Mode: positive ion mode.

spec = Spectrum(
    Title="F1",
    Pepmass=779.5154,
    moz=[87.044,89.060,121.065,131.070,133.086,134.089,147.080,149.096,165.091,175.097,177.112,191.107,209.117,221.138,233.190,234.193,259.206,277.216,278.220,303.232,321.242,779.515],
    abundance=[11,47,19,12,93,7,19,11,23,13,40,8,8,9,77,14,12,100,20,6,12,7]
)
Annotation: Tentative composition C40H75O14+. Estimated probability 0.90. tR 6.6 min.
Assigned peaks: 779.515 precursor | 321.242 C20H33O3+ | 303.232 C20H31O2+ | 277.216 C18H29O2+ | 259.206 C18H27O+ | 233.190 C16H25O+ | 221.138 C10H21O5+ | 209.117 C12H17O3+ | 191.107 C12H15O2+ | 177.112 C8H17O4+ | 175.097 C8H15O4+ | 165.091 C10H13O2+ | 149.096 C10H13O+ | 147.080 C10H11O+ | 133.086 C6H13O3+ | 131.070 C6H11O3+ | 121.065 C8H9O+ | 89.060 C4H9O2+ | 87.044 C4H7O2+

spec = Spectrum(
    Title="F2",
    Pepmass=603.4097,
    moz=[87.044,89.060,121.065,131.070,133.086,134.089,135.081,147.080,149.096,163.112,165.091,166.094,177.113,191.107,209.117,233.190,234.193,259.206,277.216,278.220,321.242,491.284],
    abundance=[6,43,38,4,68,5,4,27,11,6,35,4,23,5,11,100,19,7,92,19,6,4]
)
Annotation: [M+H]+ of C32H58O10; best candidate, uncertain: Igepal CA, CC(C)(C)CC(C)(C)c1ccc(OCCOCCOCCOCCOCCOCCOCCOCCOCCO)cc1. Class: Benzene and substituted derivatives. Estimated probability 0.55. tR 6.6 min.
Chance of each structure for C32H58O10 [M+H]+: Igepal CA, CC(C)(C)CC(C)(C)c1ccc(OCCOCCOCCOCCOCCOCCOCCOCCOCCO)cc1, p=55% | something else, p=45%
Assigned peaks: 321.242 C20H33O3+ | 277.216 C18H29O2+ | 259.206 C18H27O+ | 233.190 C16H25O+ | 209.117 C12H17O3+ | 191.107 C12H15O2+ | 177.113 C8H17O4+ | 165.091 C10H13O2+ | 163.112 C11H15O+ | 149.096 C10H13O+ | 147.080 C10H11O+ | 135.081 C9H11O+ | 133.086 C6H13O3+ | 121.065 C8H9O+ | 89.060 C4H9O2+ | 87.044 C4H7O2+

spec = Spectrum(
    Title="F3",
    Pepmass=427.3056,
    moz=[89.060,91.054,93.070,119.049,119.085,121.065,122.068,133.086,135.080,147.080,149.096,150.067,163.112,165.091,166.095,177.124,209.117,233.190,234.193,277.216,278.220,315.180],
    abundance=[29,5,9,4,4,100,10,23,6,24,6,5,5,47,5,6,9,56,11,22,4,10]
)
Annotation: [M+H]+ of C24H42O6; best candidate, uncertain: CC(C)(C)CC(C)(C)c1ccc(OCCOCCOCCOCCOCCO)cc1. Class: Benzene and substituted derivatives. Estimated probability 0.65. tR 6.6 min.
Chance of each structure for C24H42O6 [M+H]+: CC(C)(C)CC(C)(C)c1ccc(OCCOCCOCCOCCOCCO)cc1, p=65% | CCCCCC(C)(C)c1ccc(OCCOCCOCCOCCOCCO)cc1, p=4% | something else, p=31%
Assigned peaks: 315.180 C16H27O6+ (C8H16 lost) | 277.216 C18H29O2+ (C6H14O4 lost) | 233.190 C16H25O+ (C8H18O5 lost) | 209.117 C12H17O3+ | 165.091 C10H13O2+ | 163.112 C11H15O+ | 149.096 C10H13O+ | 147.080 C10H11O+ | 135.080 C9H11O+ | 121.065 C8H9O+ | 119.085 C9H11+ | 93.070 C7H9+ | 91.054 C7H7+

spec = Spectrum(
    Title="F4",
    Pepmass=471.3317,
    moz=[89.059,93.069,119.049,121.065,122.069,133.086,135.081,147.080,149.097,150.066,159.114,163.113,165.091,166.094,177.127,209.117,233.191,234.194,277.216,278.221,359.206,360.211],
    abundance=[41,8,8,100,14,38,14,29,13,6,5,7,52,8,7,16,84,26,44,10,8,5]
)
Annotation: [M+H]+ of C26H46O7; best candidate, uncertain: CC(C)(C)CC(C)(C)c1ccc(OCCOCCOCCOCCOCCOCCO)cc1. Class: Benzene and substituted derivatives. Estimated probability 0.63. tR 6.7 min.
Chance of each structure for C26H46O7 [M+H]+: CC(C)(C)CC(C)(C)c1ccc(OCCOCCOCCOCCOCCOCCO)cc1, p=63% | something else, p=37%
Assigned peaks: 359.206 C18H31O7+ (C8H16 lost) | 277.216 C18H29O2+ (C8H18O5 lost) | 233.191 C16H25O+ | 209.117 C12H17O3+ | 177.127 C12H17O+ | 165.091 C10H13O2+ | 163.113 C11H15O+ | 149.097 C10H13O+ | 147.080 C10H11O+ | 135.081 C9H11O+ | 121.065 C8H9O+ | 119.049 C8H7O+ | 93.069 C7H9+

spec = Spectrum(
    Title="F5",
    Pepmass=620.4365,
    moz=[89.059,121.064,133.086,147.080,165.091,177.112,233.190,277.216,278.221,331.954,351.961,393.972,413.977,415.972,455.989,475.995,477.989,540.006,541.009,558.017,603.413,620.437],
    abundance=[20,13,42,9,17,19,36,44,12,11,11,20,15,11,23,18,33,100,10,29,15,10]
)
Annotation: Ion formula C32H62NO10+; adduct and structure open. A better scan would help confirm this. Much of the strong signal is not assigned to this ion. tR 6.8 min.

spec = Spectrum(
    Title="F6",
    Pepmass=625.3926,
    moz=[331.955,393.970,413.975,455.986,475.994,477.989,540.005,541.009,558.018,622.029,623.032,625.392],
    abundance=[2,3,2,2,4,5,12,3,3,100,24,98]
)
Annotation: Ion formula C32H58NaO10+; adduct and structure open. Another ion of the same compound would help confirm this. Much of the strong signal is not assigned to this ion. tR 6.8 min.

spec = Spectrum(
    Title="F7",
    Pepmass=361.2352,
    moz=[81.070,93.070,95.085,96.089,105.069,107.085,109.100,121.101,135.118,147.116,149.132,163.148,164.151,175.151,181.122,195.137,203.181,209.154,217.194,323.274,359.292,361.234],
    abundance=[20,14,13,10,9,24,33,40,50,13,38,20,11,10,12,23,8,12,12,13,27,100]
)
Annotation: Ion C20H34NaO4+, likely [M+Na]+ of C20H34O4; structure open. Estimated probability 0.81. tR 6.8 min.
Chance of each structure for C20H34O4 [M+Na]+: aphidicolin, CC1(CO)C(O)CCC2(C)C1CCC1CC3CC12CCC3(O)CO, p=13% | Kirenol, CC1(C(O)CO)C=C2CCC3C(C)(CO)CC(O)CC3(C)C2CC1, p=6% | something else, p=81%
Assigned peaks: 361.234 precursor | 217.194 C16H25+ (C4H9NaO4 lost) | 209.154 C13H21O2+ (C7H13NaO2 lost) | 181.122 C11H17O2+ (C9H17NaO2 lost) | 163.148 C12H19+ (C8H15NaO4 lost) | 149.132 C11H17+ | 147.116 C11H15+ | 121.101 C9H13+ | 109.100 C8H13+ | 107.085 C8H11+ | 105.069 C8H9+ | 95.085 C7H11+ | 93.070 C7H9+ | 81.070 C6H9+

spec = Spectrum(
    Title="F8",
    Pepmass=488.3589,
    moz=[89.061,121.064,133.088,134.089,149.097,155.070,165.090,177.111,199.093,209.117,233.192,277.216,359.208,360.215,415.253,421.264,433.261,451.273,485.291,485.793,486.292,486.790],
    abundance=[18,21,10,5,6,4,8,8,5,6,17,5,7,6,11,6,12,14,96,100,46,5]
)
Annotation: Tentative composition C26H50NO7+. Much of the strong signal is not assigned to this ion. tR 6.8 min.

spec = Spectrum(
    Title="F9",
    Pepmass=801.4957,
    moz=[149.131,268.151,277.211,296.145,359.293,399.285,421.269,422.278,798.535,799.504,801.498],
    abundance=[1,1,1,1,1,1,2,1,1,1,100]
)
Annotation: Tentative composition C40H74NaO14+. Another ion of the same compound would help confirm this. tR 6.8 min.

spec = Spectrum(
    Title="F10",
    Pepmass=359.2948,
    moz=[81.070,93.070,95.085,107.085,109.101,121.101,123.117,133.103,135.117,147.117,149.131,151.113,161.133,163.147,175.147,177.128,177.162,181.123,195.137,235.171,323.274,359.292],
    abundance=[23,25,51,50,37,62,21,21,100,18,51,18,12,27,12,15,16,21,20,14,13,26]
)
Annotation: [M+H-H2O]+ of C24H40O3; best candidate, uncertain: Lithocholic acid, CC(CCC(=O)O)C1CCC2C3CCC4CC(O)CCC4(C)C3CCC12C. Class: Steroids and steroid derivatives. Estimated probability 0.60. tR 6.9 min.
Chance of each structure for C24H40O3 [M+H-H2O]+: Lithocholic acid, CC(CCC(=O)O)C1CCC2C3CCC4CC(O)CCC4(C)C3CCC12C, p=60% | CC(CCC(=O)O)C1CCC2C3CCC4CCCC(O)C4(C)C3CCC12C, p=4% | 7alpha-Hydroxy-5beta-cholan-24-oic Acid, CC(CCC(=O)O)C1CCC2C3C(O)CC4CCCCC4(C)C3CCC12C, p=3% | something else, p=33%
Assigned peaks: 359.292 precursor | 323.274 C24H35+ (2 H2O lost) | 195.137 C12H19O2+ (C12H20 lost) | 181.123 C11H17O2+ (C13H22 lost) | 177.128 C12H17O+ (C12H22O lost) | 175.147 C13H19+ (C11H20O2 lost) | 163.147 C12H19+ (C12H20O2 lost) | 161.133 C12H17+ (C12H22O2 lost) | 149.131 C11H17+ | 147.117 C11H15+ | 135.117 C10H15+ | 123.117 C9H15+ | 121.101 C9H13+ | 109.101 C8H13+ | 107.085 C8H11+ | 95.085 C7H11+ | 93.070 C7H9+ | 81.070 C6H9+

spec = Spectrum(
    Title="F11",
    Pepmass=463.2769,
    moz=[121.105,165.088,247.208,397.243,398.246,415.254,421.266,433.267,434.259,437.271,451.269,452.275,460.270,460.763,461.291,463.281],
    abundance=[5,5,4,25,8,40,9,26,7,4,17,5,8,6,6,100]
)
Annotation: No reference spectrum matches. Formula: undetermined. Mass differences fit CH2O to 433.267, C2H2O to 421.266. tR 6.9 min.

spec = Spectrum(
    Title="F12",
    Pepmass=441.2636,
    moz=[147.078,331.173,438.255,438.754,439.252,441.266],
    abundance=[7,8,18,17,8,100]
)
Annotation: Tentative composition C27H37O5+. A better scan would help confirm this. tR 6.9 min.

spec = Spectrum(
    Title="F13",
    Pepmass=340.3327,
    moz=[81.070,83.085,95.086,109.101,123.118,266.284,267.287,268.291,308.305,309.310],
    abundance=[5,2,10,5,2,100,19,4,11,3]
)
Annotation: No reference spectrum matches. Ranked ion formulas (unconfirmed): C20H42N3O+ (score 0.80, explains 66%). Top candidate: [M+H]+ of C20H41N3O. Under C20H42N3O+: peaks explained: 308.305 C19H38N3+, 266.284 C18H36N+, 109.101 C8H13+, 95.086 C7H11+, 81.070 C6H9+. Mass differences fit CH4O to 308.305. tR 6.9 min.

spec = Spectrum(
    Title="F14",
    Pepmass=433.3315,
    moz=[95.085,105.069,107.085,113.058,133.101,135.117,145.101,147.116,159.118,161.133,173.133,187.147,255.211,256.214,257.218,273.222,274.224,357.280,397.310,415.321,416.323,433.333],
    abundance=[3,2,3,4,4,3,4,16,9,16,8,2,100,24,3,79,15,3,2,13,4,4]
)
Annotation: Tentatively Barbourgenin, CC1C2C(CC3C4CCC5CC(O)CCC5(C)C4CCC32C)OC12CCC(CO)CO2 or a related isomer (C27H44O4, [M+H]+). Estimated probability 0.50. tR 6.9 min.
Assigned peaks: 433.333 precursor | 415.321 C27H43O3+ (H2O lost) | 273.222 C19H29O+ (C8H16O3 lost) | 255.211 C19H27+ (C8H18O4 lost) | 173.133 C13H17+ | 161.133 C12H17+ | 147.116 C11H15+ | 145.101 C11H13+

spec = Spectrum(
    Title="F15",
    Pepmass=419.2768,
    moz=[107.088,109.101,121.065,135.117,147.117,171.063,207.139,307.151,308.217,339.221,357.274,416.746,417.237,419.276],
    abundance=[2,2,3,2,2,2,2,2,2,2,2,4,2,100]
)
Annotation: Tentative composition C23H40NaO5+. A better scan would help confirm this. Estimated probability 0.81. tR 7.0 min.
Assigned peaks: 419.276 precursor | 307.151 C15H24NaO5+ (C8H16 lost) | 207.139 C13H19O2+ | 171.063 C6H12NaO4+ | 147.117 C11H15+ | 135.117 C10H15+ | 121.065 C8H9O+ | 109.101 C8H13+

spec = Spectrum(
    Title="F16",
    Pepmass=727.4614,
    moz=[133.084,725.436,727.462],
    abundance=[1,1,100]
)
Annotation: Ion formula C37H68NaO12+; adduct and structure open. Another ion of the same compound would help confirm this. tR 7.0 min.

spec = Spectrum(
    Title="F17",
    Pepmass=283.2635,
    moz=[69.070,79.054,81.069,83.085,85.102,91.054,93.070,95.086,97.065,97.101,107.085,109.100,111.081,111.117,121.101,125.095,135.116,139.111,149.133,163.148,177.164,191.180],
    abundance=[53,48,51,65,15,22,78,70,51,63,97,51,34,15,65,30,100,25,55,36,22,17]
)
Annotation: Ion C18H35O2+, likely [M+H]+ of C18H34O2; structure open. Class: Fatty Acyls. Estimated probability 0.86. tR 7.0 min.
Assigned peaks: 149.133 C11H17+ (C7H18O2 lost) | 139.111 C9H15O+ (C9H20O lost) | 135.116 C10H15+ (C8H20O2 lost) | 125.095 C8H13O+ (C10H22O lost) | 121.101 C9H13+ (C9H22O2 lost) | 111.117 C8H15+ (C10H20O2 lost) | 111.081 C7H11O+ (C11H24O lost) | 109.100 C8H13+ (C10H22O2 lost) | 107.085 C8H11+ (C10H24O2 lost) | 97.101 C7H13+ (C11H22O2 lost) | 97.065 C6H9O+ (C12H26O lost) | 95.086 C7H11+ (C11H24O2 lost) | 93.070 C7H9+ (C11H26O2 lost) | 91.054 C7H7+ (C11H28O2 lost) | 85.102 C6H13+ (C12H22O2 lost) | 83.085 C6H11+ | 81.069 C6H9+ | 79.054 C6H7+ | 69.070 C5H9+

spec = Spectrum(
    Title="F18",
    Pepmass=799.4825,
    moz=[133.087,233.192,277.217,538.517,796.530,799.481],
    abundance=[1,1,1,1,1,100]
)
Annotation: Ion formula C40H72NaO14+; adduct and structure open. Another ion of the same compound would help confirm this. tR 7.1 min.

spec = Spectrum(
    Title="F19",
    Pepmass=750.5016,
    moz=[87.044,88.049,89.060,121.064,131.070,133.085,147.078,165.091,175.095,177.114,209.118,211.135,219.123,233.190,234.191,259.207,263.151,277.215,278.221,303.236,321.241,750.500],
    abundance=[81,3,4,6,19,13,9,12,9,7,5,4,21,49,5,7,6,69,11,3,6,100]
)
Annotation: Tentatively CCCCCCCCc1ccc(OCCOCCOCCOCCOCCOCCOCCOCCOCCOCCOCCOC(C)=O)cc1 or a related isomer (C38H68O13, [M+NH4]+). Estimated probability 0.51. tR 7.1 min.
Chance of each structure for C38H68O13 [M+NH4]+: CCCCCCCCc1ccc(OCCOCCOCCOCCOCCOCCOCCOCCOCCOCCOCCOC(C)=O)cc1, p=30% | CC(=O)OCCOCCOCCOCCOCCOCCOCCOCCOCCOCCOCCOc1ccc(C(C)(C)CC(C)(C)C)cc1 (in silico), p=11% | something else, p=59%
Assigned peaks: 750.500 precursor | 321.241 C20H33O3+ | 277.215 C18H29O2+ | 233.190 C16H25O+ | 219.123 C10H19O5+ | 165.091 C10H13O2+ | 133.085 C6H13O3+ | 131.070 C6H11O3+ | 121.064 C8H9O+ | 89.060 C4H9O2+ | 87.044 C4H7O2+

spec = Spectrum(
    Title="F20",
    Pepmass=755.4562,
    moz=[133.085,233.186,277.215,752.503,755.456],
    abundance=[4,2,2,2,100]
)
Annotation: Ion formula C38H68NaO13+; adduct and structure open. Another ion of the same compound would help confirm this. tR 7.1 min.

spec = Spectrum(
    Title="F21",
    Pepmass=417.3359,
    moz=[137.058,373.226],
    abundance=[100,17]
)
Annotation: Tentative composition C27H45O3+. A better scan would help confirm this. tR 7.1 min.

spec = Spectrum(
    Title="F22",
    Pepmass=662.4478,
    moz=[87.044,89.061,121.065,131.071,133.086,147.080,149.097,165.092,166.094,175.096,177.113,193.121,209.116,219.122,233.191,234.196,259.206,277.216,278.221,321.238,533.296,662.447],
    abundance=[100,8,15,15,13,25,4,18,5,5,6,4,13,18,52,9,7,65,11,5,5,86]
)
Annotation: Tentatively CCCCCCCCc1ccc(OCCOCCOCCOCCOCCOCCOCCOCCOCCOC(C)=O)cc1 or a related isomer (C34H60O11, [M+NH4]+). Estimated probability 0.52. tR 7.1 min.
Chance of each structure for C34H60O11 [M+NH4]+: CCCCCCCCc1ccc(OCCOCCOCCOCCOCCOCCOCCOCCOCCOC(C)=O)cc1, p=22% | CC(=O)OCCOCCOCCOCCOCCOCCOCCOCCOCCOc1ccc(C(C)(C)CC(C)(C)C)cc1 (in silico), p=6% | something else, p=72%
Assigned peaks: 662.447 precursor | 533.296 C26H45O11+ (C8H19N lost) | 277.216 C18H29O2+ | 259.206 C18H27O+ | 233.191 C16H25O+ | 219.122 C10H19O5+ | 193.121 C12H17O2+ | 177.113 C8H17O4+ | 175.096 C8H15O4+ | 149.097 C10H13O+ | 147.080 C10H11O+ | 133.086 C6H13O3+ | 131.071 C6H11O3+ | 121.065 C8H9O+ | 89.061 C4H9O2+ | 87.044 C4H7O2+

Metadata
Sample origin: Homo sapiens
MS platform: maXis
Preparation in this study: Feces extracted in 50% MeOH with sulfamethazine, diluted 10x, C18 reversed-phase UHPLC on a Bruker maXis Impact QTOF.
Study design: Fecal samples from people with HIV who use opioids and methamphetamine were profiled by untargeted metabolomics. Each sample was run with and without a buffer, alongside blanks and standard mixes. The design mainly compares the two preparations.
Method: C18 RP-UHPLC, Bruker maXis Impact
Material: feces
Treatment: no buffer
Clinical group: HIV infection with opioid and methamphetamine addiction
Extract: 50% methanol
Study: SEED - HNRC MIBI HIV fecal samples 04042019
